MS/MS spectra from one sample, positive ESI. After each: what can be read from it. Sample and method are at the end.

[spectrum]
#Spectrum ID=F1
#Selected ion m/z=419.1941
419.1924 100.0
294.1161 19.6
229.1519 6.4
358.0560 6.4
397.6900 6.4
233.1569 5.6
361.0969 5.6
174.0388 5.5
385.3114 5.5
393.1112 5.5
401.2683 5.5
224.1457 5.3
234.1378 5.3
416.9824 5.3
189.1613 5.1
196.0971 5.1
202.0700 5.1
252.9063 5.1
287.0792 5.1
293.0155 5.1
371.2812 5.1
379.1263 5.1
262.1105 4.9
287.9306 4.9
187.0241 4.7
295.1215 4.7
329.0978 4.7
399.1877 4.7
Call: The ion is C23H28N2NaO4+. Another ion of the same compound would help confirm this. Elutes at 230 s.

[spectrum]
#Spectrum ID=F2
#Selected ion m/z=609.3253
180.1021 100.0 = C10H14NO2+
303.1706 85.6 = C17H23N2O3+
609.3282 36.4 = C33H45N4O7+ precursor
484.2391 16.1
181.1038 14.2
166.0845 9.0
304.1708 8.6 = C21H22NO+
472.2411 7.2 = C25H34N3O6+
315.1382 7.1 = C22H19O2+
89.0589 6.5
317.1410 6.4
291.1629 6.2
485.2731 6.2 = C26H37N4O5+
283.0094 6.0
120.0783 5.6
482.2394 5.4
607.3147 5.4
518.1060 5.3
107.0656 5.0
468.2007 5.0 = C26H30NO7+
532.1915 5.0
287.1519 4.7
365.1462 4.7 = C16H21N4O6+
484.1426 4.7
327.9809 4.6
359.1538 4.6 = C14H23N4O7+
521.0809 4.6
230.1156 4.3
Call: C33H45N4O7+; most likely C33H44N4O7 as [M+H]+. No structure assigned. Class: Tetrapyrroles and derivatives. This scan alone may not settle the call. Confidence 0.75. Elutes at 230 s.
Chance of each structure for C33H44N4O7 [M+H]+: 22% CCC1=C(C)C(Cc2[nH]c(Cc3[nH]c(CC4NC(=O)C(C)=C4CCO)c(C)c3CCC(=O)O)c(CCC(=O)O)c2C)NC1=O | 3% CC=C1C(=O)NC(Cc2[nH]c(Cc3[nH]c(=CC4NC(=O)C(C)C4CC)c(=CO)c3CCC(=O)O)c(CCC(=O)O)c2C)C1C | 3% CCC1C(=O)NC(Cc2[nH]c(Cc3[nH]c(C=C4NC(=O)C(C)C4CC)c(C)c3CCC(=O)O)c(CCC(=O)O)c2C)C1=CO | 72% something else

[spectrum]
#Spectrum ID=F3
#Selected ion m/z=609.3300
180.1030 100.0 = C10H14NO2+
303.1717 51.7 = C17H23N2O3+
609.3272 17.1
304.1780 17.0
484.2554 9.3
359.1671 8.6 = C24H23O3+
124.0762 8.4 = C7H10NO+
181.1076 7.0
607.3200 6.8
607.2908 5.2
155.0992 5.0
182.0887 5.0
482.2282 4.8 = C26H32N3O6+
498.4909 4.8
111.0437 4.6 = C6H7O2+
164.0723 4.5
606.2833 4.2
491.2265 4.1 = C27H31N4O5+
287.1424 4.0 = C21H19O+
Call: Ion formula probably C33H45N4O7+. This scan alone may not settle the call. Confidence 0.78. Elutes at 231 s.

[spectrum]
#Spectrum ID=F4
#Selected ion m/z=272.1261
272.1289 100.0 = C16H18NO3+ precursor
257.1056 24.3
212.1073 17.8 = C14H14NO+ loss of C2H4O2
199.1023 7.7
213.1156 7.6
198.0917 7.4 = C13H12NO+ loss of C3H6O2
254.1237 7.0
197.0837 6.5
211.0967 5.7
209.0919 5.1
232.1205 4.6
253.1861 4.3
217.1561 3.7
263.0423 3.3
226.1252 3.0
237.9201 2.9
134.1038 2.8
200.1071 2.8
167.0854 2.7 = C13H11+
258.1090 2.7
87.0419 2.6
215.1231 2.6
256.1685 2.5
154.0759 2.4
196.1076 2.4
210.0931 2.4
166.0734 2.3
178.0589 2.3
Call: C16H18NO3+; most likely C16H17NO3 as [M+H]+. No structure assigned. This scan alone may not settle the call. Confidence 0.74. Elutes at 231 s.

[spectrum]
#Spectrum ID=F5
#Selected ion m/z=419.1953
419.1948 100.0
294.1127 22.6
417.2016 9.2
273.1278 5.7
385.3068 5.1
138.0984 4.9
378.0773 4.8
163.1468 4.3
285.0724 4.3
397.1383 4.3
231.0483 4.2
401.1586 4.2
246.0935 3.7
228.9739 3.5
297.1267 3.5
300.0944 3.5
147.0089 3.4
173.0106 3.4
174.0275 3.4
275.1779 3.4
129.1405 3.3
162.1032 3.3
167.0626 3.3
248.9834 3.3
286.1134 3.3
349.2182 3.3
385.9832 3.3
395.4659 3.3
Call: The ion is C23H28N2NaO4+. Another ion of the same compound would help confirm this. Elutes at 232 s.

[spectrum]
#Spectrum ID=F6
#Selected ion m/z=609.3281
303.1740 100.0 = C22H23O+
180.1037 94.8
545.2075 30.8
124.0777 29.3
609.3254 29.0 = C33H45N4O7+ precursor
484.2441 27.1 = C26H34N3O6+
146.0972 17.9 = C10H12N+
467.2249 17.6 = C31H31O4+
304.1698 16.4 = C21H22NO+
607.3148 15.4
485.2426 14.9
180.0782 13.6
358.1854 13.6 = C17H28NO7+
359.1703 13.1 = C18H23N4O4+
166.0903 10.7
289.1505 10.7 = C11H21N4O5+
482.2281 10.4 = C26H32N3O6+
102.0702 9.7
442.7062 9.7
301.1175 9.4 = C16H17N2O4+
329.1720 9.4 = C15H25N2O6+
429.2296 9.4
229.1383 9.2
317.0571 7.9
400.1078 7.9
401.1994 7.9 = C24H25N4O2+
411.2212 7.9 = C19H31N4O6+
287.1360 7.7 = C11H19N4O5+
Call: Ion formula probably C33H45N4O7+. Class: Tetrapyrroles and derivatives. Confidence 0.55. Elutes at 232 s.

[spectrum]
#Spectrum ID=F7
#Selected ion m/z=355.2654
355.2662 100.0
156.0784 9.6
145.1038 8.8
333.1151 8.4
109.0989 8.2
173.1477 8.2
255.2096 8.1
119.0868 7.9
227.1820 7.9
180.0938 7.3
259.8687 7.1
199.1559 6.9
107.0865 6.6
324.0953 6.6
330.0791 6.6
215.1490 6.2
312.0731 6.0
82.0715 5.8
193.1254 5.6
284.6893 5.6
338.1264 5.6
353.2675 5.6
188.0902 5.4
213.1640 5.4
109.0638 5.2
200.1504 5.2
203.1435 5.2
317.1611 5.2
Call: Ion formula probably C24H35O2+. This scan alone may not settle the call. Elutes at 235 s.

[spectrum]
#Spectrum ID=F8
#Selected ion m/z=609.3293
180.1015 100.0 = C10H14NO2+
303.1714 80.2 = C17H23N2O3+
609.3313 62.9 = C33H45N4O7+ precursor
484.2447 46.1
304.1743 22.1
485.2495 19.0
545.2094 17.3
124.0760 15.2 = C7H10NO+
182.0784 14.0
181.1059 12.6
527.1940 9.1
547.2180 7.2
317.1495 6.8 = C17H21N2O4+
429.2304 6.8
607.3120 6.4
164.0687 6.1
606.2132 5.4
517.0276 5.2
606.3601 5.1
486.2398 4.9
472.2354 4.7 = C26H34NO7+
543.1723 4.7
241.9051 4.3
303.1147 4.3
413.2385 4.3 = C19H33N4O6+
533.5229 4.1
392.0952 4.0
Call: Ion formula probably C33H45N4O7+. This scan alone may not settle the call. Confidence 0.74. Elutes at 235 s.

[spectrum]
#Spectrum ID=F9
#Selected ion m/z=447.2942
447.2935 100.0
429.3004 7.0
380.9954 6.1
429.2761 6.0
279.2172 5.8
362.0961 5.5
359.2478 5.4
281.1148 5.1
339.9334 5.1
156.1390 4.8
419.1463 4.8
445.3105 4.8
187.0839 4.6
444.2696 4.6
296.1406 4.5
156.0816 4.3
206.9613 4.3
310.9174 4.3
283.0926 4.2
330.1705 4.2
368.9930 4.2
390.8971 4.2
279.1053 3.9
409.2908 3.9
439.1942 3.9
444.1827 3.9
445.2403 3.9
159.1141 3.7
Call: Ion formula probably C21H44NaO8+. Another ion of the same compound would help confirm this. Elutes at 236 s.

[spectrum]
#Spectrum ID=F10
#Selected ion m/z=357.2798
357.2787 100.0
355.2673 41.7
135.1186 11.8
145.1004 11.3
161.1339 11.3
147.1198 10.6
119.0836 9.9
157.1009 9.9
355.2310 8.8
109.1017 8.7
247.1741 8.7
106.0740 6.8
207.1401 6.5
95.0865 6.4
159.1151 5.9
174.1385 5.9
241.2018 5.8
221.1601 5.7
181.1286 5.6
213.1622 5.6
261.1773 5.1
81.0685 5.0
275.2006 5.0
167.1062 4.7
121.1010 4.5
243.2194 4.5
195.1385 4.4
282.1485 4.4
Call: Ion formula probably C24H37O2+. Elutes at 238 s.

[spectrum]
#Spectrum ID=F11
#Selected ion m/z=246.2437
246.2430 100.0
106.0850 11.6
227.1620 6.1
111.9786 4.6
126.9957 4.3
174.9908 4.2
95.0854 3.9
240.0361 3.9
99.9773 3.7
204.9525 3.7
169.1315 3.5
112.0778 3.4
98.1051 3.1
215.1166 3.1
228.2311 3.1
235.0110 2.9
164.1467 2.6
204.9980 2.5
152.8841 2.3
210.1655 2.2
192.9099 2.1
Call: Ion formula probably C14H32NO2+. Elutes at 238 s.

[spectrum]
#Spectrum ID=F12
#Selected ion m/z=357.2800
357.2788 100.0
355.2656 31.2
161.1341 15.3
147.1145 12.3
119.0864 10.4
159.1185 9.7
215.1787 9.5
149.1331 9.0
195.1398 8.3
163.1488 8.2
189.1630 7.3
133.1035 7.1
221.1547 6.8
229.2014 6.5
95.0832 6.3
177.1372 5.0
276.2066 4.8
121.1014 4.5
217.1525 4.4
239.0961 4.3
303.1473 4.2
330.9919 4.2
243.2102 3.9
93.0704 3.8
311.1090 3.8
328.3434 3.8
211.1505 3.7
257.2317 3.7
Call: Ion formula probably C24H37O2+. Elutes at 239 s.

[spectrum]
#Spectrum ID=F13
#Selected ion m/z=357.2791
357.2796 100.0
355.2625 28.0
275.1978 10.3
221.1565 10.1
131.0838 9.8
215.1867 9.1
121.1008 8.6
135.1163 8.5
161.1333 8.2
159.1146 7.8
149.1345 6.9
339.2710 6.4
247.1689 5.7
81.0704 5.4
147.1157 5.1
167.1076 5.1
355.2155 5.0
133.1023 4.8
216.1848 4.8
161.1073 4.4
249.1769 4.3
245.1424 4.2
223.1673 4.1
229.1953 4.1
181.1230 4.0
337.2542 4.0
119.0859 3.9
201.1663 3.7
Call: The ion is C24H37O2+. Elutes at 241 s.

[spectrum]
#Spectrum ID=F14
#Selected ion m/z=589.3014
343.1656 100.0 = C19H23N2O4+
589.3007 21.5 = C33H41N4O6+ precursor
344.1693 15.4
464.2221 10.7 = C31H30NO3+
466.2364 9.1
465.2268 8.0 = C28H33O6+
529.2143 7.8
413.2361 6.5 = C26H29N4O+
467.2425 6.1
587.2839 6.0
511.2032 4.9
406.2118 4.2 = C24H28N3O3+
Call: [M+H]+ of C33H40N4O6; best candidate, uncertain: C=CC1=C(C)C(CC2=NC(=Cc3[nH]c(CC4NC(=O)C(C)=C4CC)c(C)c3CCC(=O)O)C(CCC(=O)O)=C2C)NC1=O. Class: Tetrapyrroles and derivatives. Confidence 0.55. Elutes at 241 s.
Chance of each structure for C33H40N4O6 [M+H]+: 55% C=CC1=C(C)C(CC2=NC(=Cc3[nH]c(CC4NC(=O)C(C)=C4CC)c(C)c3CCC(=O)O)C(CCC(=O)O)=C2C)NC1=O | 45% something else

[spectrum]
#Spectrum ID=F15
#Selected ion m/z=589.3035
343.1658 100.0 = C19H23N2O4+
589.3052 42.3 = C33H41N4O6+ precursor
344.1691 25.0
465.2267 17.0 = C28H33O6+
466.2334 16.4 = C26H32N3O5+
464.2182 13.1 = C26H30N3O5+
467.2351 10.8 = C30H31N2O3+
333.1853 9.6 = C23H25O2+
346.1911 9.1 = C22H24N3O+
529.2134 6.3
348.2089 6.3 = C22H26N3O+
511.2078 6.1
89.0590 5.3
587.2805 5.1
413.2377 4.4 = C19H33N4O6+
Call: [M+H]+ of C33H40N4O6; best candidate, uncertain: C=CC1=C(C)C(CC2=NC(=Cc3[nH]c(CC4NC(=O)C(C)=C4CC)c(C)c3CCC(=O)O)C(CCC(=O)O)=C2C)NC1=O. Class: Tetrapyrroles and derivatives. Confidence 0.55. Elutes at 242 s.
Chance of each structure for C33H40N4O6 [M+H]+: 55% C=CC1=C(C)C(CC2=NC(=Cc3[nH]c(CC4NC(=O)C(C)=C4CC)c(C)c3CCC(=O)O)C(CCC(=O)O)=C2C)NC1=O | 45% something else

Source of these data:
Sample origin: Homo sapiens
Acquired on: impact
Sample metadata: method: C18 reverse phase, ESI positive, Maxis Impact HD; material: feces; extract: ethanol-water (9:1); time: day 6; clinical group: healthy
Project: Malawi Legume Study
